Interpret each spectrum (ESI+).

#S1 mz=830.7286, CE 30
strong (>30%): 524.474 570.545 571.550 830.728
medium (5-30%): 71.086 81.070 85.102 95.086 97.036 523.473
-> Fragments with one fitting formula: 95.086 C7H11+, 85.102 C6H13+, 81.070 C6H9+. The spectrum may be mixed. tR 16.8 min.

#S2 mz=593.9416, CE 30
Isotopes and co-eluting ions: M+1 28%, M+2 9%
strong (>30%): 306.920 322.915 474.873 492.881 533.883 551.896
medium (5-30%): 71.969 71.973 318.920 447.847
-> Likely inorganic or metal-containing ion. tR 16.8 min.

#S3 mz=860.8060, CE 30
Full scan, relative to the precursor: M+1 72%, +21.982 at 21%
strong (>30%): 69.071 [C5H9+] 71.086 [C5H11+] 83.086 [C6H11+] 97.037 97.101 [C7H13+] 561.523 563.540 [C37H71O3+] 589.555
medium (5-30%): 85.102 [C6H13+] 575.499
-> Composition C55H106NO5+; not identified further. tR 17.1 min.

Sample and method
Organism: Mus musculus
Acquired on: Thermo Q Exactive Plus Orbitrap
Sample: material: Neuro2A cells; time: 48 hours after transfection; method: positive ionization, reversed phase lipidomics; strain: N2A Piezo1 knockout cell line; chromatography: Reversed phase; Agilent InfinityLab Poroshell 120 EC-C18 (100 x 3mm,2.7um)
Dataset: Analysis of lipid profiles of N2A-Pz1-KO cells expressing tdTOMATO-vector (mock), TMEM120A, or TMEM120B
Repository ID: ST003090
